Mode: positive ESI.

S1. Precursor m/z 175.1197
70.0660	100 = C4H8N+
71.0698	10
84.0456	11 = C4H6NO+ (C2H9N3O lost)
87.0443	6 = C4H7O2+ (C2H8N4 lost)
98.0593	12 = C5H8NO+ (CH7N3O lost)
112.0845	5
116.0708	19 = C5H10NO2+ (CH5N3 lost)
128.1084	11
130.0971	29 = C5H12N3O+ (CH3NO lost)
137.0299	7
146.9977	5
154.0367	4
158.0918	9 = C6H12N3O2+ (NH3 lost)
159.0981	4
Result: Likely Arginine, NC(N)=NCCCC(N)C(=O)O (C6H14N4O2, [M+H]+). Class: Carboxylic acids and derivatives. RT 0.3 min.
Ranked candidates for C6H14N4O2 [M+H]+: 0.82 Arginine, NC(N)=NCCCC(N)C(=O)O | 0.18 something else

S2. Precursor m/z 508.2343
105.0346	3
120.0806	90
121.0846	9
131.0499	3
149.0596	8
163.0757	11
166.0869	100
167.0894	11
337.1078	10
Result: Formula: undetermined. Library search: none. RT 0.5 min.

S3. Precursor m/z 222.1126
79.0555	9 = C6H7+
91.0539	14 = C7H7+
107.0493	10 = C7H7O+
117.0582	12
117.0688	12 = C9H9+
118.0659	13 = C8H8N+
119.0728	73
120.0788	11
129.0723	10
130.0657	18 = C9H8N+ (C3H8O3 lost)
133.0144	8
143.0745	36
158.0975	77 = C11H12N+ (CH2O2 + H2O lost)
176.1071	100 = C11H14NO+ (CH2O2 lost)
Result: [M+H]+ of C12H15NO3; best candidate, uncertain: 2-(2-oxopropylamino)-3-phenylpropanoic acid, CC(=O)CNC(Cc1ccccc1)C(=O)O. Class: Carboxylic acids and derivatives. RT 0.7 min.
Ranked candidates for C12H15NO3 [M+H]+: 0.62 2-(2-oxopropylamino)-3-phenylpropanoic acid, CC(=O)CNC(Cc1ccccc1)C(=O)O | 0.38 something else

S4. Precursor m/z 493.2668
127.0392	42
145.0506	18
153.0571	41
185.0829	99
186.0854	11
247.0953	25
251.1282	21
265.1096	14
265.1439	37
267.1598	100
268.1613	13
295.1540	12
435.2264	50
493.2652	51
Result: Formula: undetermined. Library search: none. RT 3.2 min.

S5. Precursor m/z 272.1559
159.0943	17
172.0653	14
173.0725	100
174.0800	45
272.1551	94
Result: Formula: undetermined. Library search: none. RT 3.6 min.

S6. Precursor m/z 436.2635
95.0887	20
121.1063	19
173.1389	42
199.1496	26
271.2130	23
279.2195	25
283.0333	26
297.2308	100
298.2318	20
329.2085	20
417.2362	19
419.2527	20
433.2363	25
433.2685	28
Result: By mass alone: 173.1389 C7H17N4O+. Formula: undetermined. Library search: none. RT 4.2 min.

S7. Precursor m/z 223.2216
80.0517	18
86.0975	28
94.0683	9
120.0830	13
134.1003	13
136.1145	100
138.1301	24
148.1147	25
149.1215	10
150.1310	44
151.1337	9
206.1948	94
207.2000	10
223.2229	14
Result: Neutral losses: NH3 to 206.1948. Formula: undetermined. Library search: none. RT 4.7 min.

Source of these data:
Organism: Homo sapiens
Acquired on: maXis
Preparation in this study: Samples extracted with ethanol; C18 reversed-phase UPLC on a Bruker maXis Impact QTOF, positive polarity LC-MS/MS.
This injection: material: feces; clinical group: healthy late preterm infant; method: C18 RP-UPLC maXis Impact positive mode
